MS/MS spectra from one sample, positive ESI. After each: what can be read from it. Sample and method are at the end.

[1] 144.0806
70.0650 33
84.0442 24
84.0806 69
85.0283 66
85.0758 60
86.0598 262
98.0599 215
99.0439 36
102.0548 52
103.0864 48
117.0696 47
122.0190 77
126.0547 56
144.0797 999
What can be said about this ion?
Tentative composition C10H10N+. This spectrum alone may not be enough to confirm it. It comes off at 21 s.

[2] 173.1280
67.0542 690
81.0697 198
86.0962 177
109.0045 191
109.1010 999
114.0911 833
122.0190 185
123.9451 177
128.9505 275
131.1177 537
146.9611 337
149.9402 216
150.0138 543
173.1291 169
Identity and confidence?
Likely formula C8H16N2O2 ([M+H]+, ion C8H17N2O2+). It comes off at 30 s.

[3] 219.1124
80.0260 94
84.0443 81 C4H6NO+
90.0548 105 C3H8NO2+
120.0572 262 C8H8O+•
136.0616 450
159.0914 632 C10H11N2+
160.0753 999 C10H10NO+
177.1022 354 C10H13N2O+
191.0701 149
201.0553 135
201.1022 234 C12H13N2O+
202.0858 131 C12H12NO2+
202.1076 124
219.1121 207 C12H15N2O2+ (precursor)
What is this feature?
Likely formula C12H14N2O2 ([M+H]+, ion C12H15N2O2+). Confidence 0.80. It comes off at 39 s.

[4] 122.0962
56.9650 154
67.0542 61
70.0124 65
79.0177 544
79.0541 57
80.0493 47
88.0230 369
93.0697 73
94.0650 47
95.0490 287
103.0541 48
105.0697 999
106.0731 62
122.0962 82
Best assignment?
Composition C8H12N+; not identified further. Much of the strong signal is not assigned to this ion. It comes off at 50 s.

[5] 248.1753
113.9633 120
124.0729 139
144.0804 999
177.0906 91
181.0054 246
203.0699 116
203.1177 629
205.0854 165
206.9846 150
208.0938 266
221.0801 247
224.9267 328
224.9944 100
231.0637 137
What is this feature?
Neutral losses: C2H7N to 203.1177. Fragments with one fitting formula: 144.0804 C10H10N+. It comes off at 53 s.

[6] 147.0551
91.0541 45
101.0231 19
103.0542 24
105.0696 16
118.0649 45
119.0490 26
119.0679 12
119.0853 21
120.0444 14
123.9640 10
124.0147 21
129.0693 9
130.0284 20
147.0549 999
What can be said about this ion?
Likely formula C8H6N2O ([M+H]+, ion C8H7N2O+). It comes off at 85 s.

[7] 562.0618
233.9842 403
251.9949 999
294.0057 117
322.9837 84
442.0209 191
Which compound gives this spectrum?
Tentative formulas, best first: C15H20N3O20+ 0.10. It comes off at 103 s.

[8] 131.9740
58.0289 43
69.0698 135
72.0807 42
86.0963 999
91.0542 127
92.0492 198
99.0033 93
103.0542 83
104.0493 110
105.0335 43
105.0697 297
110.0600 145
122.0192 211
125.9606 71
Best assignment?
Unknown. It comes off at 112 s.

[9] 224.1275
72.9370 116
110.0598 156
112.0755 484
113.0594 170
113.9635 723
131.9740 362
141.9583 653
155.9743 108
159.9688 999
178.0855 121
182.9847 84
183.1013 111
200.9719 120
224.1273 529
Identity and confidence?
Tentative composition C12H18NO3+. Much of the strong signal is not assigned to this ion. It comes off at 122 s.

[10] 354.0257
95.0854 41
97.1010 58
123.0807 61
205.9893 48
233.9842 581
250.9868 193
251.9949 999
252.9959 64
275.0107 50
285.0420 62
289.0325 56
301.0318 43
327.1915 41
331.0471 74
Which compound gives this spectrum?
Fragments with one fitting formula: 123.0807 C8H11O+, 97.1010 C7H13+. It comes off at 127 s.

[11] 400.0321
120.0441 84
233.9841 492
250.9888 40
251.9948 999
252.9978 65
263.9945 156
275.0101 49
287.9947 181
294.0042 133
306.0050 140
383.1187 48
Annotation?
Tentative formulas, best first: C18H11ClN3O6+ 0.41. It comes off at 154 s.

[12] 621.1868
143.0312 360 C4H8NaO4+
202.0471 330 C9H9NNaO3+
321.1003 60
322.0892 999 C13H17NNaO7+
Annotation?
Likely formula C13H17NO7 ([2M+Na]+, ion C26H34N2NaO14+). Another ion of the same compound would help confirm this. Confidence 0.84. It comes off at 155 s.

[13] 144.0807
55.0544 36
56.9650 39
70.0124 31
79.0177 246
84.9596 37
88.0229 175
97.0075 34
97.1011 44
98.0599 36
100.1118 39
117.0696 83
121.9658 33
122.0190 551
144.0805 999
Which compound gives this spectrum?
Neutral losses: HCN to 117.0696. Fragments with one fitting formula: 117.0696 C9H9+. It comes off at 169 s.

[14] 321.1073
120.0806 165 C8H10N+
122.0598 400 C7H8NO+
130.0649 376 C9H8N+
132.0807 99 C9H10N+
136.0755 977 C8H10NO+
146.0597 160 C9H8NO+
150.0546 727 C8H8NO2+
159.0913 957 C10H11N2+
163.1113 117 C11H15O+
168.0650 204 C8H10NO3+
188.0702 794 C11H10NO2+
205.0973 118 C11H13N2O2+
258.0416 422
275.1021 999 C14H15N2O4+
Identity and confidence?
Tentatively O=C(CC(O)C(=O)O)NC(Cc1c[nH]c2ccccc12)C(=O)O or a related isomer (C15H16N2O6, [M+H]+). Class: Carboxylic acids and derivatives. Confidence 0.52. It comes off at 172 s.

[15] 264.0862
81.0698 60 C6H9+
123.1166 45
168.0777 51
191.0699 481 C11H11O3+
204.1014 99
217.0840 44
219.0647 999 C12H11O4+
220.0684 68
245.0799 45
246.1115 108
247.0596 127 C13H11O5+
258.0641 49
264.0877 80 C13H14NO5+ (precursor)
What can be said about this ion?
Tentative composition C13H14NO5+. Confidence 0.76. It comes off at 197 s.

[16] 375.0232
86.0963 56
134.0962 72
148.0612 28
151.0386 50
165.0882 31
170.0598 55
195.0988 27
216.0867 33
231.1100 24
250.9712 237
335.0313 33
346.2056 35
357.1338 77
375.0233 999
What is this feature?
Fragments with one fitting formula: 148.0612 C6H6N5+, 134.0962 C9H12N+, 86.0963 C5H12N+. It comes off at 207 s.

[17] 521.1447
215.0697 108 C13H11O3+
216.1225 54
217.0854 267 C13H13O3+
231.0646 82 C13H11O4+
233.0801 68 C13H13O4+
243.0646 999 C14H11O4+
244.0689 80
245.0803 229 C14H13O4+
259.0595 158 C14H11O5+
261.0752 496 C14H13O5+
457.1274 54 C27H21O7+
485.1219 174 C28H21O8+
503.1326 194 C28H23O9+
521.1434 53 C28H25O10+ (precursor)
Annotation?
Tentative composition C28H25O10+. Confidence 0.81. It comes off at 211 s.

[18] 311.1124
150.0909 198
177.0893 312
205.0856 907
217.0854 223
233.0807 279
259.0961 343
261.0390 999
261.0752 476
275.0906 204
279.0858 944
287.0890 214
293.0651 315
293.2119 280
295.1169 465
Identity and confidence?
Neutral losses: CH4O to 279.0858, 2 H2O to 275.0906. Fragments with one fitting formula: 150.0909 C9H12NO+. It comes off at 218 s.

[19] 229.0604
69.0698 26
105.0697 79
109.1010 35
113.9635 73
125.0708 97
131.9741 55
170.0957 39
174.0235 26
183.0542 28 C11H7N2O+
185.0300 49
185.0463 26
201.0657 375 C11H9N2O2+
211.0501 47 C12H7N2O2+
229.0607 999 C12H9N2O3+ (precursor)
Which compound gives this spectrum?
Tentative composition C12H9N2O3+. This spectrum alone may not be enough to confirm it. Confidence 0.83. It comes off at 219 s.
Structure candidates for C12H8N2O3 [M+H]+, most likely first: 1-hydroxy-9H-pyrido[3,4-b]indole-3-carboxylic acid, O=C(O)c1cc2c([nH]c3ccccc32)c(O)n1 0.11; none of these 0.89

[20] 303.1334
113.0594 114 C6H9O2+
120.0441 156 C7H6NO+
142.0860 136 C7H12NO2+
186.0545 254 C11H8NO2+
204.0651 401 C11H10NO3+
231.0647 377 C13H11O4+
241.1330 99 C15H17N2O+
257.0439 126
258.0755 415 C14H12NO4+
276.0859 999
277.0892 82
285.0866 419
286.0679 138
303.1313 347 C16H19N2O4+ (precursor)
What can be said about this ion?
Likely formula C16H18N2O4 ([M+H]+, ion C16H19N2O4+). Confidence 0.77. It comes off at 234 s.

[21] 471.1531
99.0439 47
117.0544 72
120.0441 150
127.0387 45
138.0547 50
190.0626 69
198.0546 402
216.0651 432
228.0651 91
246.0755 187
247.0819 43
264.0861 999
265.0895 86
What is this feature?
Fragments with one fitting formula: 138.0547 C7H8NO2+, 117.0544 C5H9O3+. Tentative formulas, best first: C19H27N4O8S+ 0.29. It comes off at 245 s.

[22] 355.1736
74.0963 362
116.0704 254
133.1010 240 C10H13+
145.1010 810 C11H13+
159.1165 575 C12H15+
161.0959 349 C11H13O+
175.1114 222 C12H15O+
177.1271 510 C12H17O+
179.1062 570 C11H15O2+
205.1220 999 C13H17O2+
211.1439 279
223.1323 681 C13H19O3+
301.1428 304 C18H21O4+
319.1533 408 C18H23O5+
Annotation?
Likely formula C18H26O7 ([M+H]+, ion C18H27O7+). Confidence 0.85. It comes off at 245 s.

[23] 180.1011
57.0701 273 C4H9+
96.0442 247 C5H6NO+
97.0282 230 C5H5O2+
120.0442 662 C7H6NO+
121.0645 503 C8H9O+
124.0391 620 C6H6NO2+
138.0910 668 C8H12NO+
152.1067 260 C9H14NO+
153.0907 210 C9H13O2+
157.0569 226
162.0546 693
162.0908 200 C10H12NO+
163.0748 387 C10H11O2+
180.1014 999 C10H14NO2+ (precursor)
What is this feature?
Tentative composition C10H14NO2+. Confidence 0.87. It comes off at 247 s.

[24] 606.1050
298.0497 334
511.1294 320
516.1102 372 C28H22NO7S+
526.0949 999 C29H20NO7S+
527.1033 363 C29H21NO7S+•
529.0812 456 C28H19NO8S+•
539.1201 615 C30H21NO9+•
542.0895 560 C29H20NO8S+
544.1051 924 C29H22NO8S+
555.1163 736 C30H21NO10+•
570.0834 491 C30H20NO9S+
588.0935 408 C30H22NO10S+
589.1006 376 C30H23NO10S+•
606.1050 693 C30H24NO11S+ (precursor)
Annotation?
Tentative composition C30H24NO11S+. Another ion of the same compound would help confirm this. Confidence 0.53. It comes off at 248 s.

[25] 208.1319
84.9595 107
93.0698 48 C7H9+
95.0854 74 C7H11+
108.0442 53 C6H6NO+
120.0805 88 C8H10N+
131.0854 57 C10H11+
143.9965 57
149.0594 60 C9H9O2+
149.0959 67 C10H13O+
151.0387 133
165.0907 216 C10H13O2+
167.0699 99
191.0698 55
208.1328 999 C12H18NO2+ (precursor)
What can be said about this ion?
Tentative composition C12H18NO2+. Confidence 0.52. It comes off at 253 s.

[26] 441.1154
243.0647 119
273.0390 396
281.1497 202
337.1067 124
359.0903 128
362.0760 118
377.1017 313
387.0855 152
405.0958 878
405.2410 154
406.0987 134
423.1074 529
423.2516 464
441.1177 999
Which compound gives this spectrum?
No confident match or formula. It comes off at 254 s.

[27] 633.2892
86.0962 46 C5H12N+
120.0442 150 C7H6NO+
156.1017 166 C8H14NO2+
162.0546 44 C9H8NO2+
186.0546 154 C11H8NO2+
204.0652 325 C11H10NO3+
255.1485 64 C16H19N2O+
271.1430 46 C16H19N2O2+
295.1654 42 C15H23N2O4+
317.1489 999 C17H21N2O4+
318.1519 84
Which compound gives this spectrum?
Tentative composition C34H41N4O8+. Another ion of the same compound would help confirm this. Confidence 0.52. It comes off at 256 s.

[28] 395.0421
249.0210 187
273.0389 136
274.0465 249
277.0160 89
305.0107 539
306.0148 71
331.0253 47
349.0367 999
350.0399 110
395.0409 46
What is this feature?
Neutral losses: CH2O2 to 349.0367. Tentative formulas, best first: C17H15O9S+ 0.64. If right, neutral C17H14O9S, [M+H]+. If C17H15O9S+: peaks explained: 349.0367 C16H13O7S+, 331.0253 C16H11O6S+, 305.0107 C14H9O6S+, 277.0160 C13H9O5S+, 273.0389 C14H9O6+, 249.0210 C12H9O4S+. It comes off at 258 s.

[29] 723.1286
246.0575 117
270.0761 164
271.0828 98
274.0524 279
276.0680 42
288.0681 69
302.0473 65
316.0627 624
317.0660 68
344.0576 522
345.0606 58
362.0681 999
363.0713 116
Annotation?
Possibly a dimer of the ion at 362.0681. Tentative formulas, best first: C33H27N2O17+ 0.09. It comes off at 263 s.

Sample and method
Organism: Alternaria
MS platform: Q Exactive
Material: fungal culture extract
Method: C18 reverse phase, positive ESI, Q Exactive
Time: 3 weeks
Extract: ethyl acetate
Project: Chemical and Genetic Fungal Diversity
Tags: LCMS, ALTERNARIA
Accession: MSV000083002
